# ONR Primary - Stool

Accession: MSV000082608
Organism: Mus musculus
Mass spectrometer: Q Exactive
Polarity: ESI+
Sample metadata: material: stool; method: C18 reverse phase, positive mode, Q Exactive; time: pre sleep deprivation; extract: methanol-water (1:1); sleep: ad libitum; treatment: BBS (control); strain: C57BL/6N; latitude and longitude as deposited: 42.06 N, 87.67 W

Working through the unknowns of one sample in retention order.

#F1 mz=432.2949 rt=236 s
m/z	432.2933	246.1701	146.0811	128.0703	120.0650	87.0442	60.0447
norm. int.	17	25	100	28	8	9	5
Tentative composition C22H42NO7+. This scan alone may not settle the call.
Peaks: 60.0447 = C2H6NO+ | 87.0442 = C4H7O2+ | 120.0650 = C4H10NO3+ | 128.0703 = C6H10NO2+ | 146.0811 = C6H12NO3+ | 246.1701 = C12H24NO4+ | 432.2933 = C22H42NO7+ (precursor)

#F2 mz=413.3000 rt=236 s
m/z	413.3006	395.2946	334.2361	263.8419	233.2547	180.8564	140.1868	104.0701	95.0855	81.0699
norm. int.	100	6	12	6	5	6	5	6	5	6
Tentative composition C22H41N2O5+. This scan alone may not settle the call.
Peaks: 81.0699 = C6H9+ | 95.0855 = C7H11+ | 104.0701 = C4H10NO2+ | 334.2361 = C20H32NO3+ | 413.3006 = C22H41N2O5+ (precursor)

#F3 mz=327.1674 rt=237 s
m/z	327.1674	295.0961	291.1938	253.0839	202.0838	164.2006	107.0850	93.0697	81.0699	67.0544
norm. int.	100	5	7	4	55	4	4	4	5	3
Likely formula C17H24N2O3 ([M+Na]+, ion C17H24N2NaO3+). This scan alone may not settle the call.
Peaks: 67.0544 = C5H7+ | 81.0699 = C6H9+ | 93.0697 = C7H9+ | 107.0850 = C8H11+ | 202.0838 = C10H13NNaO2+ | 253.0839 = C14H14NaO3+ | 327.1674 = C17H24N2NaO3+ (precursor)

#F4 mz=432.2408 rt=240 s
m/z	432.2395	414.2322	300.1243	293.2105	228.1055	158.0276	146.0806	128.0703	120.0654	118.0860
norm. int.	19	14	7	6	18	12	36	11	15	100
Low-mass fragments fit 146.0806 C6H12NO3+, 128.0703 C6H10NO2+, 120.0654 C4H10NO3+, 118.0860 C5H12NO2+. Formula: undetermined. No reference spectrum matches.

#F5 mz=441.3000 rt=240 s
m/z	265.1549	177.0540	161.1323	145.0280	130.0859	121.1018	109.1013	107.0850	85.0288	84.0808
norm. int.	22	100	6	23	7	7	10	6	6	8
Composition C28H41O4+; not identified further. This scan alone may not settle the call.
Peaks: 85.0288 = C4H5O2+ | 107.0850 = C8H11+ | 109.1013 = C8H13+ | 121.1018 = C9H13+ | 145.0280 = C9H5O2+ | 161.1323 = C12H17+ | 177.0540 = C10H9O3+

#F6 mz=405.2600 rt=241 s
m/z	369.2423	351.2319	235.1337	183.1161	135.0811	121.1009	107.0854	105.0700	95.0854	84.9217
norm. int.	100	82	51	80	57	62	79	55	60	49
Tentative composition C22H38NaO5+. This scan alone may not settle the call.
Possible structures for C22H38O5 [M+Na]+ (probability): 0.19 misoprostol, CCCCC(C)(O)CC=CC1C(O)CC(=O)C1CCCCCCC(=O)OC | 0.81 other
Peaks: 95.0854 = C7H11+ | 105.0700 = C8H9+ | 107.0854 = C8H11+ | 121.1009 = C9H13+ | 135.0811 = C9H11O+ | 183.1161 = C14H15+

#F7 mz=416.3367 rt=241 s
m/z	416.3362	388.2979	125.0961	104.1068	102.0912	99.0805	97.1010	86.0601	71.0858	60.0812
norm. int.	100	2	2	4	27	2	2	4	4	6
Tentative composition C23H46NO5+.
Peaks: 60.0812 = C3H10N+ | 71.0858 = C5H11+ | 86.0601 = C4H8NO+ | 97.1010 = C7H13+ | 99.0805 = C6H11O+ | 102.0912 = C5H12NO+ | 104.1068 = C5H14NO+ | 125.0961 = C8H13O+ | 416.3362 = C23H46NO5+ (precursor)

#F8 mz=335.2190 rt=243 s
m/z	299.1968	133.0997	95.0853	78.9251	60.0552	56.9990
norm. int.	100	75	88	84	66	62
Composition C18H32NaO4+; not identified further. This ion alone may not settle the call.
